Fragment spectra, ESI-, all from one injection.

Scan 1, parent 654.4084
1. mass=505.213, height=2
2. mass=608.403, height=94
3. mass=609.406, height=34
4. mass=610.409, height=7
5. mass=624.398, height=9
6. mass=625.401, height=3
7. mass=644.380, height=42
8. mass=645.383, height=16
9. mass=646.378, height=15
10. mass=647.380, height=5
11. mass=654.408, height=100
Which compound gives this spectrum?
The ion is C32H56N5O9-. This scan alone may not settle the call.

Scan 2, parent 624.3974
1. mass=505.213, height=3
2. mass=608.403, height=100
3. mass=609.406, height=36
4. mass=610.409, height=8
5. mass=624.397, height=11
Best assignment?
The ion is C31H54N5O8-. Another ion of the same compound would help confirm this.

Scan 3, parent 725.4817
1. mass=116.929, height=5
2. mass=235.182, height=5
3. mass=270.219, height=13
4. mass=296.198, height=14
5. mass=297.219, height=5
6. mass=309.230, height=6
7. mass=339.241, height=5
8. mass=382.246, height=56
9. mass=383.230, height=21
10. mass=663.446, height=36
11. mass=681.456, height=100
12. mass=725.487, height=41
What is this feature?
Tentative composition C36H65N6O9-. (p = 0.55).
Annotated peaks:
725.487 = C36H65N6O9- precursor
681.456 = C34H61N6O8-
663.446 = C34H59N6O7-
382.246 = C18H32N5O4-
339.241 = C17H31N4O3-
309.230 = C16H29N4O2-
297.219 = C16H29N2O3-
296.198 = C15H26N3O3-
270.219 = C14H28N3O2-
235.182 = C14H23N2O-

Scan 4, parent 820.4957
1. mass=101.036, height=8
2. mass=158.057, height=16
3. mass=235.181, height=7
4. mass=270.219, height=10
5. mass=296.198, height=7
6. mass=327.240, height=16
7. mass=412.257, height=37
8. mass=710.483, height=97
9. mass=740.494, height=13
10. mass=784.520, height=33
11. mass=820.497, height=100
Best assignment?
Tentative composition C38H71ClN7O10-. Another ion of the same compound would help confirm this. (p = 0.72).
Annotated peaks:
820.497 = C38H71ClN7O10- precursor
784.520 = C38H70N7O10-
327.240 = C16H31N4O3-
270.219 = C14H28N3O2-
235.181 = C14H23N2O-
158.057 = C5H8N3O3-
101.036 = C3H5N2O2-

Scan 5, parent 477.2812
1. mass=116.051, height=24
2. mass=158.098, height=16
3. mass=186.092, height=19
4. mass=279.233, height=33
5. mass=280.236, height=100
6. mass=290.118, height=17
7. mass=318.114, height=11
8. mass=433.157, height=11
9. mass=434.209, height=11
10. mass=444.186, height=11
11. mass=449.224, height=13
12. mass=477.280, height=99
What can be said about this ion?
The ion is C23H43NO7P-. What was isolated is the M+1 isotope of that ion.

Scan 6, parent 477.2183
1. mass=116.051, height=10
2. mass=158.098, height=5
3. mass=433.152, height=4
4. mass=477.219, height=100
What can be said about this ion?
Tentative composition C31H29N2O3-. May be an in-source fragment. (p = 0.80).
Annotated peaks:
477.219 = C31H29N2O3- precursor
158.098 = C11H12N-
116.051 = C8H6N-

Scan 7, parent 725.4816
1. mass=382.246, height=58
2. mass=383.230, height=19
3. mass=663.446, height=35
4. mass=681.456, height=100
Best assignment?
Tentative composition C36H65N6O9-. (p = 0.55).
Annotated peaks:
681.456 = C34H61N6O8-
663.446 = C34H59N6O7-
382.246 = C18H32N5O4-

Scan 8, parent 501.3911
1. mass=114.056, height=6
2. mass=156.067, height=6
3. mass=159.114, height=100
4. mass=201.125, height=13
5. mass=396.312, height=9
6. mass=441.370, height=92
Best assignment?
Neutral losses: C2H4O2 to 441.370. Tentative formulas, best first: C27H53N2O6- 0.82. Assuming C27H53N2O6-: main product ions: 441.370 C25H49N2O4-, 396.312 C23H42NO4-, 201.125 C9H17N2O3-, 159.114 C7H15N2O2-, 156.067 C7H10NO3-, 114.056 C5H8NO2-. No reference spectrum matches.

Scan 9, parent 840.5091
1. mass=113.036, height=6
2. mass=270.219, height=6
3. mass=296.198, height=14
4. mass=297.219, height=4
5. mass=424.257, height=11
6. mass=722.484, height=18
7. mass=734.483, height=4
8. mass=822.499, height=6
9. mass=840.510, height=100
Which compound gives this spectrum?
Neutral losses: H2O to 822.499. Fragments with one fitting formula: 113.036 C4H5N2O2-. Formula: undetermined. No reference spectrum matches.

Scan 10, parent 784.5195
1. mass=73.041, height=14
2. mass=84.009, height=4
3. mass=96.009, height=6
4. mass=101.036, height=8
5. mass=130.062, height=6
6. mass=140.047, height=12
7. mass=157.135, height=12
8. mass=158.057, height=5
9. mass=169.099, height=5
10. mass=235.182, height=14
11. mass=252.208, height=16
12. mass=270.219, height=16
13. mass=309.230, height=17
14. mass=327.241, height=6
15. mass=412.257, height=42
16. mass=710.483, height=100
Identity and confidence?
Tentative composition C38H70N7O10-. (p = 0.73).
Annotated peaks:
710.483 = C35H64N7O8-
412.257 = C19H34N5O5-
327.241 = C16H31N4O3-
309.230 = C16H29N4O2-
270.219 = C14H28N3O2-
252.208 = C14H26N3O-
235.182 = C14H23N2O-
169.099 = C8H13N2O2-
158.057 = C5H8N3O3-
157.135 = C8H17N2O-
140.047 = C5H6N3O2-
130.062 = C4H8N3O2-
101.036 = C3H5N2O2-
96.009 = C4H2NO2-
73.041 = C2H5N2O-

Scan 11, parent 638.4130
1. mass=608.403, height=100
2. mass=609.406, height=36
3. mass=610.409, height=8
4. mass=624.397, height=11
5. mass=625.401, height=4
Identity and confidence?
C32H56N5O8-; most likely C32H57N5O8 as [M-H]-. No structure assigned. This scan alone may not settle the call. (p = 0.92).
Annotated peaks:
624.397 = C31H54N5O8-
608.403 = C31H54N5O7-

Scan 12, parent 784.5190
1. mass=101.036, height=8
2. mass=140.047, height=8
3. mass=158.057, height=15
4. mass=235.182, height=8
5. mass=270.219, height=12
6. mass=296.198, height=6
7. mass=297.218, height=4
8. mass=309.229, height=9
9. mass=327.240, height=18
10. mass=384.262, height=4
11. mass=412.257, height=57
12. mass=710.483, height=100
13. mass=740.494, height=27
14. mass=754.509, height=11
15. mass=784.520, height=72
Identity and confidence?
Tentative composition C38H70N7O10-. (p = 0.73).
Annotated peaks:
784.520 = C38H70N7O10- precursor
754.509 = C37H68N7O9-
740.494 = C36H66N7O9-
710.483 = C35H64N7O8-
412.257 = C19H34N5O5-
384.262 = C18H34N5O4-
327.240 = C16H31N4O3-
309.229 = C16H29N4O2-
297.218 = C16H29N2O3-
296.198 = C15H26N3O3-
270.219 = C14H28N3O2-
235.182 = C14H23N2O-
158.057 = C5H8N3O3-
140.047 = C5H6N3O2-
101.036 = C3H5N2O2-

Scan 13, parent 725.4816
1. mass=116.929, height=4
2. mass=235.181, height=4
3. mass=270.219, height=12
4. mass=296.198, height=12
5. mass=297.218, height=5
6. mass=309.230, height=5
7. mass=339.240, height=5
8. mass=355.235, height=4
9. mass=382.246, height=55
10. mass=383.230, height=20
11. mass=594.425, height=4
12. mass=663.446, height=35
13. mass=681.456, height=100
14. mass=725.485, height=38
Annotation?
Tentative composition C36H65N6O9-. (p = 0.55).
Annotated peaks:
725.485 = C36H65N6O9- precursor
681.456 = C34H61N6O8-
663.446 = C34H59N6O7-
382.246 = C18H32N5O4-
339.240 = C17H31N4O3-
309.230 = C16H29N4O2-
297.218 = C16H29N2O3-
296.198 = C15H26N3O3-
270.219 = C14H28N3O2-

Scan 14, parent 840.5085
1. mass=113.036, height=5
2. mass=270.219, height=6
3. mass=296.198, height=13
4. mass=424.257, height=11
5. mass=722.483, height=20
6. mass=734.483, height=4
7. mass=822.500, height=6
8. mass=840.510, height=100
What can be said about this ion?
Neutral losses: H2O to 822.500. Fragments with one fitting formula: 113.036 C4H5N2O2-. Formula: undetermined. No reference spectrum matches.

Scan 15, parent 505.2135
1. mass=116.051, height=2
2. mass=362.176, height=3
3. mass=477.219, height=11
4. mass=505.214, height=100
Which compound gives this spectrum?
C32H29N2O4-; most likely C32H30N2O4 as [M-H]-. No structure assigned. Class: Prenol lipids. (p = 0.76).
Annotated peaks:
505.214 = C32H29N2O4- precursor
477.219 = C31H29N2O3-
362.176 = C23H24NO3-
116.051 = C8H6N-

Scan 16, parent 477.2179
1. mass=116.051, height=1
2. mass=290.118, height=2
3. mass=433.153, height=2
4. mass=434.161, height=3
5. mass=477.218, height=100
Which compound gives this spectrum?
Tentative composition C31H29N2O3-. May be an in-source fragment.
